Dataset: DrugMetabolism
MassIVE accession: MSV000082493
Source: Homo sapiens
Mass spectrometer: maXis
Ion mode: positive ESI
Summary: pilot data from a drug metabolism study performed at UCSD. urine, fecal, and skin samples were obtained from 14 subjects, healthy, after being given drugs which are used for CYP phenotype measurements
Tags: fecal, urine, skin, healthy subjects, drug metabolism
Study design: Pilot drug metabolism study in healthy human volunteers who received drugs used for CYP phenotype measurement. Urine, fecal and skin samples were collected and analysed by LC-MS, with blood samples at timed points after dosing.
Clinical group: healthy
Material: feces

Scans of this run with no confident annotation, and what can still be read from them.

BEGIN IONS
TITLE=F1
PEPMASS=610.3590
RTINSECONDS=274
610.3596 100 C33H48N5O6+ (precursor)
608.6968 14
608.3678 12
133.0846 8
254.1416 8 C14H16N5+
188.1000 8
221.1371 7
608.0148 6
144.0744 5 C5H10N3O2+
291.2352 5 C13H31N4O3+
289.1896 4 C17H25N2O2+
177.1114 4
89.0537 4
495.2585 3
199.1243 3
247.2030 3
166.0857 3 C9H12NO2+
365.1451 2
451.2312 2
85.0944 2
355.2323 2 C17H31N4O4+
603.3669 2
208.1390 2 C6H18N5O3+
587.3369 2
124.0757 2 C7H10NO+
437.2404 2
608.6336 2
608.8516 2
END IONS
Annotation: Ion formula probably C33H48N5O6+. Another ion of the same compound would help confirm this. Estimated probability 0.54.

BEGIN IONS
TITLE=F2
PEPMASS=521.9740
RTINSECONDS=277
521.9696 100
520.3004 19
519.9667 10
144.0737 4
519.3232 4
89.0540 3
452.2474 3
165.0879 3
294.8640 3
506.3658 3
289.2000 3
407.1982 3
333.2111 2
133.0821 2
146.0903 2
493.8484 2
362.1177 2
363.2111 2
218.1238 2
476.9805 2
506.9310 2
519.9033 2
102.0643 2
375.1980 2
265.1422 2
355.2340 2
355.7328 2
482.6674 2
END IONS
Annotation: Fragments with one fitting formula: 146.0903 C5H12N3O2+, 102.0643 C3H8N3O+.

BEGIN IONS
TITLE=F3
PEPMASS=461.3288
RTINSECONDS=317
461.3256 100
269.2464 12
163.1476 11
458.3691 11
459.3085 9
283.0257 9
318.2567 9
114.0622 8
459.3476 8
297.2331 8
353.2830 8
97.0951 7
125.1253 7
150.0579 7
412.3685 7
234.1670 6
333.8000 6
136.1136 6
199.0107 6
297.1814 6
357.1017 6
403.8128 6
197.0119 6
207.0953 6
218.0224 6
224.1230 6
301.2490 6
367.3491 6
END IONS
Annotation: Ion formula probably C28H45O5+. This scan alone may not settle the call.

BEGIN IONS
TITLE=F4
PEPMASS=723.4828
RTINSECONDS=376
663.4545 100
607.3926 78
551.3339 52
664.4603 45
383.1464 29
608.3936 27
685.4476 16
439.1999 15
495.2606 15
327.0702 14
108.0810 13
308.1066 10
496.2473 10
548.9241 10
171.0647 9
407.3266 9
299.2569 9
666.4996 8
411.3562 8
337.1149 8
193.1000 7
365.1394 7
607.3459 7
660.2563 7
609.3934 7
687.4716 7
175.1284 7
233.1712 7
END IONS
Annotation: Neutral losses: C2H4O2 to 663.4545. Fragments with one fitting formula: 108.0810 C7H10N+.

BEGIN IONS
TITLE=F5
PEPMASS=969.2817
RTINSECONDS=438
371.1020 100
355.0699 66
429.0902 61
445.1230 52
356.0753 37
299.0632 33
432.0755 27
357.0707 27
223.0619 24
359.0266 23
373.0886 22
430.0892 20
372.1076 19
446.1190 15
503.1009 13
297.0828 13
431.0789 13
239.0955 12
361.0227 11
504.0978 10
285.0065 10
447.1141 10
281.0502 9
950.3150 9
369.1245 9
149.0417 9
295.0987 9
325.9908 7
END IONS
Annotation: Likely siloxane background ion. Estimated probability 0.95.
